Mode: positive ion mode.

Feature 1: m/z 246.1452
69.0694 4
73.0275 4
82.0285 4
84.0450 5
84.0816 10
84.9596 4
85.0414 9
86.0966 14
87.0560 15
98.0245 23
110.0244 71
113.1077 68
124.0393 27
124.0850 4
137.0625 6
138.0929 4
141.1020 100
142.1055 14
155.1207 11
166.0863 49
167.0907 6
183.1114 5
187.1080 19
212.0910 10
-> Tentatively Asn-Leu, CC(C)CC(NC(=O)C(N)CC(N)=O)C(=O)O or a related isomer (C10H19N3O4, [M+H]+). Likely class: Carboxylic acids and derivatives. Confidence 0.65. Retention time: 0.7 min.
Assigned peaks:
- m/z 69.0694 C5H9+ loss of C5H11N3O4
- m/z 84.0450 C4H6NO+ loss of C6H14N2O3
- m/z 84.0816 C5H10N+ loss of C5H10N2O4
- m/z 86.0966 C5H12N+ loss of C5H8N2O4
- m/z 87.0560 C3H7N2O+ loss of C7H13NO3
- m/z 98.0245 C4H4NO2+ loss of C6H16N2O2
- m/z 110.0244 C5H4NO2+ loss of C5H16N2O2
- m/z 113.1077 C6H13N2+ loss of C4H7NO4
- m/z 124.0393 C6H6NO2+ loss of C4H14N2O2
- m/z 141.1020 C7H13N2O+ loss of C3H7NO3
- m/z 166.0863 C9H12NO2+ loss of CH8N2O2
- m/z 187.1080 C8H15N2O3+ loss of C2H5NO
Structure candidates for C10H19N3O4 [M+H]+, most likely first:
- Asn-Leu, CC(C)CC(NC(=O)C(N)CC(N)=O)C(=O)O 65%
- Asparaginyl-Isoleucine, CCC(C)C(NC(=O)C(N)CC(N)=O)C(=O)O 4%
- not listed 31%

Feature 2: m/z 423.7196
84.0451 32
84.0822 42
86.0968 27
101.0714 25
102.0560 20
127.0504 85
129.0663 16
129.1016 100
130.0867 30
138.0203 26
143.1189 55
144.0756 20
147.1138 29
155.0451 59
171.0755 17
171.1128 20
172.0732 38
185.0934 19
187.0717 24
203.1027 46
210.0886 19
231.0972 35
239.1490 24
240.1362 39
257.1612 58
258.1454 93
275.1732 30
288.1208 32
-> Low-mass fragments fit 171.1128 C8H15N2O2+, 155.0451 C6H7N2O3+, 130.0867 C6H12NO2+, 129.0663 C5H9N2O2+, 127.0504 C5H7N2O2+, 101.0714 C4H9N2O+, 86.0968 C5H12N+. Retention time: 0.7 min.

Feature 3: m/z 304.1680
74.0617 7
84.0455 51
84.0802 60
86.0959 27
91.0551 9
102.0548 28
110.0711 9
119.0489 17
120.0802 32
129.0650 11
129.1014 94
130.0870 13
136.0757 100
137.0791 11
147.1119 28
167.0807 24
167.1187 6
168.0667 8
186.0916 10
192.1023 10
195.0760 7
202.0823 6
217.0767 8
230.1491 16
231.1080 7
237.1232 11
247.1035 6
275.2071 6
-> Low-mass fragments fit 136.0757 C8H10NO+, 130.0870 C6H12NO2+, 110.0711 C5H8N3+, 102.0548 C4H8NO2+. Retention time: 0.8 min.

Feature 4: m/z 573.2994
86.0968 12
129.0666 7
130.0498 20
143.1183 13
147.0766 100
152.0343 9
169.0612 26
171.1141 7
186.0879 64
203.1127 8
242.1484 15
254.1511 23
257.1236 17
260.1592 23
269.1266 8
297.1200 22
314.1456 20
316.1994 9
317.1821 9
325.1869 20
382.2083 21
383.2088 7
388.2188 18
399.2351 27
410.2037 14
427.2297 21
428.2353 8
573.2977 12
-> Tentatively CCC(C)C(NC(=O)CNC(=O)C(N)CCC(N)=O)C(=O)NC(C)C(=O)NCC(=O)NC(CCC(N)=O)C(=O)O or a related isomer (C23H40N8O9, [M+H]+). Likely class: Polypeptides. Confidence 0.51. Retention time: 1.0 min.
Assigned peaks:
- m/z 86.0968 C5H12N+
- m/z 129.0666 C5H9N2O2+
- m/z 130.0498 C5H8NO3+
- m/z 143.1183 C7H15N2O+
- m/z 147.0766 C5H11N2O3+
- m/z 152.0343 C7H6NO3+
- m/z 169.0612 C7H9N2O3+
- m/z 186.0879 C7H12N3O3+
- m/z 242.1484 C9H18N6O2+•
- m/z 254.1511 C12H20N3O3+
- m/z 257.1236 C9H21O8+
- m/z 269.1266 C12H13N8+
- m/z 317.1821 C13H25N4O5+
- m/z 388.2188 C16H30N5O6+ loss of C7H11N3O3
- m/z 410.2037 C18H28N5O6+ loss of C5H13N3O3
- m/z 427.2297 C18H31N6O6+ loss of C5H10N2O3
- m/z 573.2977 C23H41N8O9+ precursor

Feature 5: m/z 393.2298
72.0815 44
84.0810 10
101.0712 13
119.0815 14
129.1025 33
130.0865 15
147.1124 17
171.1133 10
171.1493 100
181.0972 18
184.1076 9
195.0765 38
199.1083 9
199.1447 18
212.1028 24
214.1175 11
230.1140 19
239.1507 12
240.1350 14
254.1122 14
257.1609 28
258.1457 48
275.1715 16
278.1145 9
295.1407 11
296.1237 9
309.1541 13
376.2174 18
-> Low-mass fragments fit 171.1493 C9H19N2O+, 171.1133 C8H15N2O2+, 130.0865 C6H12NO2+, 129.1025 C6H13N2O+, 119.0815 C4H11N2O2+, 101.0712 C4H9N2O+, 84.0810 C5H10N+. Retention time: 1.0 min.

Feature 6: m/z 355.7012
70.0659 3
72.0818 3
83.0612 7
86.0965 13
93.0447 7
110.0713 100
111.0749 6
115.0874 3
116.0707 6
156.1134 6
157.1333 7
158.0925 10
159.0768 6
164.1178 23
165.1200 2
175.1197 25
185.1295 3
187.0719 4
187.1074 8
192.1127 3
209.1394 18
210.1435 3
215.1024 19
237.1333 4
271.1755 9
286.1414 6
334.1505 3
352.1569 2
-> Low-mass fragments fit 116.0707 C5H10NO2+, 110.0713 C5H8N3+, 93.0447 C5H5N2+, 86.0965 C5H12N+. Retention time: 1.0 min.

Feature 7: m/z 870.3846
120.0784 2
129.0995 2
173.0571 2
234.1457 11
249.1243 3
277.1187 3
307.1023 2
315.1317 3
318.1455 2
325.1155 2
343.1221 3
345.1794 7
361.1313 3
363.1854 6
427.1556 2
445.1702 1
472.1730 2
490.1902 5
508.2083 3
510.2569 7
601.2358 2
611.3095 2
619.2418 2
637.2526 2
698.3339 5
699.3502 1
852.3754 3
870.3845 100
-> Precursor loses H2O to 852.3754. Retention time: 1.0 min.

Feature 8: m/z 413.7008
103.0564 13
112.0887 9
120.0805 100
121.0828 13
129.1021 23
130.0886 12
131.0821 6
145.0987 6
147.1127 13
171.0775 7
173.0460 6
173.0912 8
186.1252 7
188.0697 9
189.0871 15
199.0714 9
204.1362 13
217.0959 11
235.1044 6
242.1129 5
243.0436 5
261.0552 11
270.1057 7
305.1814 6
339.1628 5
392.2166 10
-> Low-mass fragments fit 147.1127 C6H15N2O2+, 131.0821 C5H11N2O2+, 129.1021 C6H13N2O+, 120.0805 C8H10N+. Retention time: 1.1 min.

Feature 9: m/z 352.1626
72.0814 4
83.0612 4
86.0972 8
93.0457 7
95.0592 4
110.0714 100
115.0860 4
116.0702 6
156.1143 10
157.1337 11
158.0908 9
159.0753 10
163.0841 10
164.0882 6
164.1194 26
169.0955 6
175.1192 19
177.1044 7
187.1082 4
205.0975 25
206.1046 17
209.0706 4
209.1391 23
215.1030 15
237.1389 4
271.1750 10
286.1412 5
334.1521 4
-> Candidate ion formulas, none certain: C13H27N3O6P+, score 0.09. Precursor loses C6H10O4 to 206.1046. Low-mass fragments fit 157.1337 C8H17N2O+, 116.0702 C5H10NO2+, 110.0714 C5H8N3+. Retention time: 1.2 min.

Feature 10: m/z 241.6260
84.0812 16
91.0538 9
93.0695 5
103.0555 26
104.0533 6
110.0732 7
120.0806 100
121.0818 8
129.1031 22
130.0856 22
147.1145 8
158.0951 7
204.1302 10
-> Not annotated. Retention time: 1.2 min.

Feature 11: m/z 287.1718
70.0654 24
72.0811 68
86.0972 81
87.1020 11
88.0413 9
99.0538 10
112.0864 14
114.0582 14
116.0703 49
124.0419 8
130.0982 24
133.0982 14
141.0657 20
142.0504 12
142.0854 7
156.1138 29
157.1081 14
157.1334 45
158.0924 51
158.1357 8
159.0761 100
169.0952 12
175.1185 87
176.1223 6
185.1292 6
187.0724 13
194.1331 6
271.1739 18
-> Best ion formula, uncertain: C12H23N4O4+. Likely class: Carboxylic acids and derivatives. Confidence 0.54. Retention time: 1.4 min.
Assigned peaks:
- m/z 70.0654 C4H8N+
- m/z 72.0811 C4H10N+
- m/z 86.0972 C5H12N+
- m/z 112.0864 C5H10N3+ loss of C7H13NO4
- m/z 116.0703 C5H10NO2+ loss of C7H13N3O2
- m/z 130.0982 C5H12N3O+ loss of C7H11NO3
- m/z 133.0982 C5H13N2O2+ loss of C7H10N2O2
- m/z 141.0657 C6H9N2O2+ loss of C6H14N2O2
- m/z 142.0504 C6H8NO3+ loss of C6H15N3O
- m/z 156.1138 C7H14N3O+ loss of C5H9NO3
- m/z 157.1081 C6H13N4O+ loss of C6H10O3
- m/z 157.1334 C8H17N2O+ loss of C4H6N2O3
- m/z 158.0924 C6H12N3O2+ loss of C6H11NO2
- m/z 159.0761 C6H11N2O3+ loss of C6H12N2O
- m/z 175.1185 C6H15N4O2+ loss of C6H8O2
- m/z 185.1292 C9H17N2O2+ loss of C3H6N2O2
- m/z 187.0724 C7H11N2O4+ loss of C5H12N2

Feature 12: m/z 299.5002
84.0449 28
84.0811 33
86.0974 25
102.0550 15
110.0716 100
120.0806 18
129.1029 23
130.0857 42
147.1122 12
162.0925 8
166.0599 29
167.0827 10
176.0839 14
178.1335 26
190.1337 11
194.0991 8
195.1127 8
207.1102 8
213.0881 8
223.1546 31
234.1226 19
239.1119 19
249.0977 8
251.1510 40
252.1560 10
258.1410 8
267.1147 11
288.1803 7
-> Low-mass fragments fit 84.0811 C5H10N+, 84.0449 C4H6NO+. Retention time: 1.5 min.

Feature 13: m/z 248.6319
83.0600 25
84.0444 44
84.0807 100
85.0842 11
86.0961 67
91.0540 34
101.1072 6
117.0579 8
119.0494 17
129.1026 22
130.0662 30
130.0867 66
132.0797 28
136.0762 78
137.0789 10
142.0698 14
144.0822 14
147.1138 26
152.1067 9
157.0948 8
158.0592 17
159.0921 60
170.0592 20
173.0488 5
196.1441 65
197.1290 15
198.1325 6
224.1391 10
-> No annotation. Retention time: 1.5 min.

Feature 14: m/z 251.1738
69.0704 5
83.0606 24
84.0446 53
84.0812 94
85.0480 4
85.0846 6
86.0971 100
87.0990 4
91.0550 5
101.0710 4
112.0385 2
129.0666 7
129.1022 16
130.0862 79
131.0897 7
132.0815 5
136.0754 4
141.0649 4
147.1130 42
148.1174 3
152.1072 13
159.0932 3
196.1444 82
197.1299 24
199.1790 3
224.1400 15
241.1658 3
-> Low-mass fragments fit 152.1072 C9H14NO+, 147.1130 C6H15N2O2+, 130.0862 C6H12NO2+, 129.1022 C6H13N2O+, 84.0812 C5H10N+, 84.0446 C4H6NO+, 83.0606 C4H7N2+. Retention time: 1.6 min.

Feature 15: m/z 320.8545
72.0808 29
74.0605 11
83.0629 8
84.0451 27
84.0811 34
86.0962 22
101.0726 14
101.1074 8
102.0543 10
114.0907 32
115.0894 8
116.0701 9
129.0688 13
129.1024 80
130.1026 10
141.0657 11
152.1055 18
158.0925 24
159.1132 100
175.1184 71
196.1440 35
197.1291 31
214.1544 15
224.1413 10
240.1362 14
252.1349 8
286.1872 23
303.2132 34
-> Low-mass fragments fit 101.1074 C5H13N2+, 86.0962 C5H12N+, 84.0811 C5H10N+, 74.0605 C3H8NO+, 72.0808 C4H10N+. Retention time: 2.1 min.

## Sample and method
Organism or sample type: Homo sapiens
Mass spectrometer: maXis
Sample metadata: mdd onset: After HIV; clinical group: HIV+, Lifetime MDD; material: blood plasma
Project: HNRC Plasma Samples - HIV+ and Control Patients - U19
